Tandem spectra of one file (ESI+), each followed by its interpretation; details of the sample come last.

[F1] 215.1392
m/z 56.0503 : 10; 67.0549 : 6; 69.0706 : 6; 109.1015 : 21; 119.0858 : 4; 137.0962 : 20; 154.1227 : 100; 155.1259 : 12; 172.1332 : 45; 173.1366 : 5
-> Likely Dethiobiotin, CC1NC(=O)NC1CCCCCC(=O)O (C10H18N2O3, [M+H]+). Retention 2.5 min.
Peak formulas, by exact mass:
  m/z 172.1332 C9H18NO2+ (HNCO lost)
  m/z 154.1227 C9H16NO+ (CH3NO2 lost)
  m/z 137.0962 C9H13O+ (CH6N2O2 lost)
  m/z 119.0858 C9H11+ (CH8N2O3 lost)
  m/z 109.1015 C8H13+
  m/z 69.0706 C5H9+
  m/z 67.0549 C5H7+
  m/z 56.0503 C3H6N+
Candidates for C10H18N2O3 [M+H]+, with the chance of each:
  Dethiobiotin, CC1NC(=O)NC1CCCCCC(=O)O 0.78
  something else 0.22

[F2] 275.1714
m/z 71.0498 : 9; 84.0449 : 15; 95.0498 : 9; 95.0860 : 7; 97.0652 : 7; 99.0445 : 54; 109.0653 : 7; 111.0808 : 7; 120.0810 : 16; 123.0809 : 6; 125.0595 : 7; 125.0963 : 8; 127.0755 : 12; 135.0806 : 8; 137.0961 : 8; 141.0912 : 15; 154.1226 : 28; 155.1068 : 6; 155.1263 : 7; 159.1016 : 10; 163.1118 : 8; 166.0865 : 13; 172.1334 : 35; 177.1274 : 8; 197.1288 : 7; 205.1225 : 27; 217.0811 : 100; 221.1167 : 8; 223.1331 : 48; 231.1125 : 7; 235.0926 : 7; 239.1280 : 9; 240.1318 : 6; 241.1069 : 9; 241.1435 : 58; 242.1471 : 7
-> Small ions: 172.1334 C9H18NO2+, 163.1118 C11H15O+, 155.1068 C9H15O2+, 154.1226 C9H16NO+, 141.0912 C8H13O2+, 137.0961 C9H13O+, 135.0806 C9H11O+, 127.0755 C7H11O2+, 125.0963 C8H13O+, 120.0810 C8H10N+, 111.0808 C7H11O+, 84.0449 C4H6NO+. No formula scored well. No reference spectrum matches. Retention 2.6 min.

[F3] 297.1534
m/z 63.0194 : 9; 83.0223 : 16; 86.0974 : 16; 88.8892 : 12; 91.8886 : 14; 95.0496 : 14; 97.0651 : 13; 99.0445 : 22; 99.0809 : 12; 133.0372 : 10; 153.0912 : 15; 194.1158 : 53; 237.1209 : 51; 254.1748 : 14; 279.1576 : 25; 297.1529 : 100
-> Small ions: 99.0809 C6H11O+, 99.0445 C5H7O2+, 97.0651 C6H9O+, 95.0496 C6H7O+. No formula scored well. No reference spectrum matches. Retention 2.6 min.

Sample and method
Species named by the depositors: Homo sapiens
Mass spectrometer: Q Exactive
Study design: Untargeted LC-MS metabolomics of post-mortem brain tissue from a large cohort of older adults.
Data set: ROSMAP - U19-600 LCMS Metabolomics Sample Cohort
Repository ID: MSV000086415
